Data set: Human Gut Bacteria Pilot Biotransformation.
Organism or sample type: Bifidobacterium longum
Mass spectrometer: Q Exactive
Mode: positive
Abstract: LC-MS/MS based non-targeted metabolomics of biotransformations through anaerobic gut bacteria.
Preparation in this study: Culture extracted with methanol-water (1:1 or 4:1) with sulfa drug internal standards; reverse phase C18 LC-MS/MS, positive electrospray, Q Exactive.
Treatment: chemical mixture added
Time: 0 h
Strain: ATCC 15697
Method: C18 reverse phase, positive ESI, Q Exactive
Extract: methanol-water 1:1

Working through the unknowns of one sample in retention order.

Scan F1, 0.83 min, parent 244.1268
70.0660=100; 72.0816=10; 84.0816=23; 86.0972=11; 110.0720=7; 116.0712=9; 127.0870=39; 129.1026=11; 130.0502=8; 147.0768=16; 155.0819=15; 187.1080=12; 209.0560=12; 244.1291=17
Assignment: Main product ions: 147.0768 C5H11N2O3+, 127.0870 C6H11N2O+, 84.0816 C5H10N+, 70.0660 C4H8N+. C10H18N3O4+; most likely C10H17N3O4 as [M+H]+. No structure assigned. Confidence 0.82.

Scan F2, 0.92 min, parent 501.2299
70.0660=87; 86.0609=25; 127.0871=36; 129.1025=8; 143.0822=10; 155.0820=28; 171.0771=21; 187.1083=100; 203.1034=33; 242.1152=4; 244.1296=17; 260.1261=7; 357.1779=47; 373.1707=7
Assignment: C20H33N6O9+; most likely C20H32N6O9 as [M+H]+. No structure assigned. A better scan would help confirm this. Confidence 0.71.

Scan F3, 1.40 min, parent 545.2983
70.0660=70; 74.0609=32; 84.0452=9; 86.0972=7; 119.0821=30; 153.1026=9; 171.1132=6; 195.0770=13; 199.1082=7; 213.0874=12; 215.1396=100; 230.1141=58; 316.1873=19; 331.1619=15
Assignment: Low-mass fragments fit 153.1026 C8H13N2O+, 119.0821 C4H11N2O2+, 84.0452 C4H6NO+.

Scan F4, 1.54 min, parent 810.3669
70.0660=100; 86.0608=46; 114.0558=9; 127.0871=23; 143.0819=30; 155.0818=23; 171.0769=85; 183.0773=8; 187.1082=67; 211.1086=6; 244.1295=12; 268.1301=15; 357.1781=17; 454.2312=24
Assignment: Assigned ions: 171.0769 C7H11N2O3+, 70.0660 C4H8N+. C34H52N9O14+; most likely C34H51N9O14 as [M+H]+. No structure assigned. Class: Polypeptides. Confidence 0.88.

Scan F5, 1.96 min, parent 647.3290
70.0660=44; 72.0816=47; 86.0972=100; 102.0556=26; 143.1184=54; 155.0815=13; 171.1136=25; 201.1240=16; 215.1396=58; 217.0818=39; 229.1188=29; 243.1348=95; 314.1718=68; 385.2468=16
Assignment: Low-mass fragments fit 171.1136 C8H15N2O2+, 143.1184 C7H15N2O+, 102.0556 C4H8NO2+.

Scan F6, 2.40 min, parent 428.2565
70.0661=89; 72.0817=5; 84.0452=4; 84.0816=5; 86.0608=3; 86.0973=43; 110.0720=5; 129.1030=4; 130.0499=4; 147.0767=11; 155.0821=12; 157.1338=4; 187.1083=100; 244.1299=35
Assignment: Low-mass fragments fit 155.0821 C7H11N2O2+, 147.0767 C5H11N2O3+.

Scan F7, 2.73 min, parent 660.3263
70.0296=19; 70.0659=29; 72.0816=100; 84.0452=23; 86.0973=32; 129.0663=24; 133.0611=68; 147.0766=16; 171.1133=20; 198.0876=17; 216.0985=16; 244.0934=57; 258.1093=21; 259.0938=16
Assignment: Low-mass fragments fit 171.1133 C8H15N2O2+, 129.0663 C5H9N2O2+, 84.0452 C4H6NO+. Often a marker: 84.0452 (glutamate or glutamine fragment); isomers are possible.

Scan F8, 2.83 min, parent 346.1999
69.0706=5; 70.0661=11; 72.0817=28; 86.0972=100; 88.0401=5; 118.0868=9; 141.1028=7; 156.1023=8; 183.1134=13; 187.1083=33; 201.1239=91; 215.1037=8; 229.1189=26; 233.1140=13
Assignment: Low-mass fragments fit 156.1023 C8H14NO2+, 141.1028 C7H13N2O+, 118.0868 C5H12NO2+.

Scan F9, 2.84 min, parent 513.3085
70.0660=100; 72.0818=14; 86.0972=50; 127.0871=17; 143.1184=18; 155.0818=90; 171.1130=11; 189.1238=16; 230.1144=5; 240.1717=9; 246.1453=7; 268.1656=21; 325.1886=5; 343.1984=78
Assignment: Low-mass fragments fit 155.0818 C7H11N2O2+, 143.1184 C7H15N2O+, 86.0972 C5H12N+. Often a marker: 86.0972 (leucine or isoleucine immonium); isomers are possible.

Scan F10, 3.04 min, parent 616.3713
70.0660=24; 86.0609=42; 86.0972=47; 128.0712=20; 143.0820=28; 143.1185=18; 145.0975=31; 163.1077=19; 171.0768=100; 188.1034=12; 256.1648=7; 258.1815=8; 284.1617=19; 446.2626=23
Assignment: Low-mass fragments fit 171.0768 C7H11N2O3+, 145.0975 C6H13N2O2+, 86.0972 C5H12N+. Often a marker: 86.0972 (leucine or isoleucine immonium); isomers are possible.

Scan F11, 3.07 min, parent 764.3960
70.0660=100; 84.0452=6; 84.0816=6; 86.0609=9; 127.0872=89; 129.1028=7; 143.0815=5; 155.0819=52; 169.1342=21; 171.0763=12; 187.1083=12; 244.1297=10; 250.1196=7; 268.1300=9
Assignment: Fragments: 155.0819 C7H11N2O2+, 127.0872 C6H11N2O+, 70.0660 C4H8N+. Tentative composition C34H54N9O11+. Confidence 0.58.

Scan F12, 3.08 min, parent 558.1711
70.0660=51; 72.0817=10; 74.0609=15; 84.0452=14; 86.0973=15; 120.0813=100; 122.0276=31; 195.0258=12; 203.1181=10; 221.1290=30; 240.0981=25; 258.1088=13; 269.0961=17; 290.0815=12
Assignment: Main product ions: 221.1290 C12H17N2O2+, 122.0276 C3H8NO2S+, 120.0813 C8H10N+, 70.0660 C4H8N+. C22H32N5O8S2+; most likely C22H31N5O8S2 as [M+H]+. No structure assigned. Confidence 0.78.
Candidates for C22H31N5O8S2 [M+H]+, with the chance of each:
  10% CC(O)C1NC(=O)C(CO)NC(=O)C(N)CSSCC(C(=O)O)NC(=O)C(Cc2ccccc2)NC1=O (in silico)
  90% not listed

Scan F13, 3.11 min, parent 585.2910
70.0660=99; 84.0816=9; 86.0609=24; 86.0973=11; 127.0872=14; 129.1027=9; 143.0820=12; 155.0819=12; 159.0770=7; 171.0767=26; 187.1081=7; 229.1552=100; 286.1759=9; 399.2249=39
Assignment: Fragment formulas: 229.1552 C11H21N2O3+, 171.0767 C7H11N2O3+, 86.0609 C4H8NO+, 70.0660 C4H8N+. Tentative composition C25H41N6O10+. Confidence 0.59.

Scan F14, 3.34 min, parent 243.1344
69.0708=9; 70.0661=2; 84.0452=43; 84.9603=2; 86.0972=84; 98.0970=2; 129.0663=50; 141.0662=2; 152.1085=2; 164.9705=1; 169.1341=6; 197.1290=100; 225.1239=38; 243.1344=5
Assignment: Precursor loses H2O to 225.1239, CH2O2 to 197.1290. Fragment formulas: 197.1290 C10H17N2O2+, 129.0663 C5H9N2O2+, 86.0972 C5H12N+, 84.0452 C4H6NO+. C11H19N2O4+; most likely C11H18N2O4 as [M+H]+. No structure assigned. Confidence 0.84.
Candidates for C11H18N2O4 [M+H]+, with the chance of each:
  7% 3-(5-butan-2-yl-3,6-dioxopiperazin-2-yl)propanoic acid, CCC(C)C1NC(=O)C(CCC(=O)O)NC1=O
  6% PyroglutamylIsoleucine, CCC(C)C(NC(=O)C1CCC(=O)N1)C(=O)O
  5% Pyroglutamylleucine, CC(C)CC(NC(=O)C1CCC(=O)N1)C(=O)O
  82% not listed

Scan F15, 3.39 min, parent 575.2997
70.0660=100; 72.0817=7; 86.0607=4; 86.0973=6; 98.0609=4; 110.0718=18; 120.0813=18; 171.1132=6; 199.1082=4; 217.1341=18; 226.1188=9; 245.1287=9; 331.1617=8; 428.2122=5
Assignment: Low-mass fragments fit 171.1132 C8H15N2O2+, 120.0813 C8H10N+, 110.0718 C5H8N3+. Often a marker: 120.0813 (phenylalanine immonium), 110.0718 (histidine immonium); isomers are possible.

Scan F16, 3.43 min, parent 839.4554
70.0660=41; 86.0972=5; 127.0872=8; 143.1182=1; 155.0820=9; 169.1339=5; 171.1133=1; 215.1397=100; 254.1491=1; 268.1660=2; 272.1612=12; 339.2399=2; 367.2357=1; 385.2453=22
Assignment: Low-mass fragments fit 155.0820 C7H11N2O2+, 127.0872 C6H11N2O+.

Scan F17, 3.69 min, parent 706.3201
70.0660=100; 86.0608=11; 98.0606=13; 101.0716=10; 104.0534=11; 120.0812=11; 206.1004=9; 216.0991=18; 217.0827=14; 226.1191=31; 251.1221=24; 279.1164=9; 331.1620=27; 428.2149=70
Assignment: Low-mass fragments fit 120.0812 C8H10N+, 98.0606 C5H8NO+, 86.0608 C4H8NO+.

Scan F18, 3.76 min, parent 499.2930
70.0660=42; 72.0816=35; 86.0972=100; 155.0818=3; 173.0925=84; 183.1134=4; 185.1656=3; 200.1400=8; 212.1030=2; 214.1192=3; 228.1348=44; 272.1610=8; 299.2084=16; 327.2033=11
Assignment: Low-mass fragments fit 173.0925 C7H13N2O3+, 86.0972 C5H12N+. Often a marker: 86.0972 (leucine or isoleucine immonium); isomers are possible. Candidate ion formulas, none certain: C27H39N4O5+ (78% of fragment height).

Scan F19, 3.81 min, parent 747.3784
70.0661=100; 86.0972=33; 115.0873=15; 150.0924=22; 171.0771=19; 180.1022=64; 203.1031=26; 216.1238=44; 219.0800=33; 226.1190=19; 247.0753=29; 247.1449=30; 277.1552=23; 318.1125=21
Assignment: Low-mass fragments fit 171.0771 C7H11N2O3+, 115.0873 C5H11N2O+, 86.0972 C5H12N+. Often a marker: 86.0972 (leucine or isoleucine immonium); isomers are possible.

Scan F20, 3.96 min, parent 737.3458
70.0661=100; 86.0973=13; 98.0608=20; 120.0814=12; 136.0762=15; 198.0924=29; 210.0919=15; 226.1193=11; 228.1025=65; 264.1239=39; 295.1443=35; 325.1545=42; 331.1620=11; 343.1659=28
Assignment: Low-mass fragments fit 136.0762 C8H10NO+, 120.0814 C8H10N+, 98.0608 C5H8NO+.

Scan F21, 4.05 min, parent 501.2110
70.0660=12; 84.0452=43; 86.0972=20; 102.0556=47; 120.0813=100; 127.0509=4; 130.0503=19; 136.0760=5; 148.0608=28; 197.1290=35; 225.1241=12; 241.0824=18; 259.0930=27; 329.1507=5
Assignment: Low-mass fragments fit 120.0813 C8H10N+, 102.0556 C4H8NO2+, 84.0452 C4H6NO+. Often a marker: 120.0813 (phenylalanine immonium), 84.0452 (glutamate or glutamine fragment); isomers are possible.

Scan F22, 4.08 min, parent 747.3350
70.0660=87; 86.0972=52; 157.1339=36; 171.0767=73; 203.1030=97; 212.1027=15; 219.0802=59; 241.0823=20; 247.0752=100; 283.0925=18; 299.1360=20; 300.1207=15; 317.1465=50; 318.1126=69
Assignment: Low-mass fragments fit 171.0767 C7H11N2O3+, 157.1339 C8H17N2O+, 86.0972 C5H12N+. Often a marker: 86.0972 (leucine or isoleucine immonium); isomers are possible.

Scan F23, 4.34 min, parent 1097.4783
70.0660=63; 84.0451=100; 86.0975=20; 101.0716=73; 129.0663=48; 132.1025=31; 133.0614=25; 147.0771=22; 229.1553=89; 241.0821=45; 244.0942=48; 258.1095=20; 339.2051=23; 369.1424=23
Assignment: Low-mass fragments fit 129.0663 C5H9N2O2+, 101.0716 C4H9N2O+, 84.0451 C4H6NO+. Often a marker: 84.0451 (glutamate or glutamine fragment); isomers are possible.

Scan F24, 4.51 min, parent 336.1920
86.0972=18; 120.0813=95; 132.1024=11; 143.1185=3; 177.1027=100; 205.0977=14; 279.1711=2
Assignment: Assigned ions: 177.1027 C10H13N2O+, 120.0813 C8H10N+, 86.0972 C5H12N+. C17H26N3O4+; most likely C17H25N3O4 as [M+H]+. No structure assigned. Confidence 1.00.
Candidates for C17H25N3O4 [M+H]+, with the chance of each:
  20% Gly-Phe-Leu, CC(C)CC(NC(=O)C(Cc1ccccc1)NC(=O)CN)C(=O)O
  6% Gly-Phe-Ile, CCC(C)C(NC(=O)C(Cc1ccccc1)NC(=O)CN)C(=O)O
  3% Phe-Gly-Leu, CC(C)CC(NC(=O)CNC(=O)C(N)Cc1ccccc1)C(=O)O
  71% not listed

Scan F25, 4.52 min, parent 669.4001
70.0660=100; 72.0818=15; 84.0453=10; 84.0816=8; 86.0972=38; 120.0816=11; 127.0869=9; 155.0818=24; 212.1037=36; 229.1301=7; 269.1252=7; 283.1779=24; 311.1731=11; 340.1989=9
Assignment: Low-mass fragments fit 155.0818 C7H11N2O2+, 120.0816 C8H10N+, 86.0972 C5H12N+. Often a marker: 86.0972 (leucine or isoleucine immonium); isomers are possible.

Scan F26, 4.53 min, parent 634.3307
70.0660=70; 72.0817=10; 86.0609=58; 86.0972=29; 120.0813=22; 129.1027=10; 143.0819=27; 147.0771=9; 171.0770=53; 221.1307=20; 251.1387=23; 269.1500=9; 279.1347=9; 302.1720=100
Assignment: Low-mass fragments fit 171.0770 C7H11N2O3+, 143.0819 C6H11N2O2+, 86.0972 C5H12N+. Often a marker: 86.0972 (leucine or isoleucine immonium); isomers are possible.

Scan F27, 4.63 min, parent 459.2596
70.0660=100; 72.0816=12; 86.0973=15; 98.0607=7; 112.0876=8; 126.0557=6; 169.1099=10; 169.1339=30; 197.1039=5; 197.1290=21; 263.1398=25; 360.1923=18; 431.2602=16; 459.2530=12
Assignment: Tentative composition C24H35N4O5+. A better scan would help confirm this. Confidence 0.70.
Candidates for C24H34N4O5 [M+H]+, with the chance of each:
  14% CC(C)C(N)C(=O)N1CCCC1C(=O)N1CCCC1C(=O)NC(Cc1ccccc1)C(=O)O (in silico)
  86% not listed

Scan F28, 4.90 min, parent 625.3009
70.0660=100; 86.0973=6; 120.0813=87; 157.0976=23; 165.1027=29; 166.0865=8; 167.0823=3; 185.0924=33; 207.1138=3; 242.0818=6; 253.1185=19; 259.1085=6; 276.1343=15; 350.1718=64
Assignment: Main product ions: 120.0813 C8H10N+, 70.0660 C4H8N+. Tentatively NC(=O)CCC(NC(=O)C(N)Cc1ccccc1)C(=O)N1CCCC1C(=O)NC(CO)C(=O)NC(Cc1ccccc1)C(=O)O or a related isomer (C31H40N6O8, [M+H]+). Class: Carboxylic acids and derivatives. Confidence 0.62.
Candidates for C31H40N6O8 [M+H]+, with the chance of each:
  62% NC(=O)CCC(NC(=O)C(N)Cc1ccccc1)C(=O)N1CCCC1C(=O)NC(CO)C(=O)NC(Cc1ccccc1)C(=O)O
  38% not listed

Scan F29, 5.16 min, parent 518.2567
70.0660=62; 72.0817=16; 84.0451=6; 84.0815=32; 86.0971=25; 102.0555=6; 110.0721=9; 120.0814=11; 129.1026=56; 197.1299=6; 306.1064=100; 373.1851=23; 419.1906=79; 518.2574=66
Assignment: Low-mass fragments fit 129.1026 C6H13N2O+, 86.0971 C5H12N+, 84.0815 C5H10N+. Often a marker: 86.0971 (leucine or isoleucine immonium), 84.0815 (lysine or pipecolate immonium); isomers are possible.
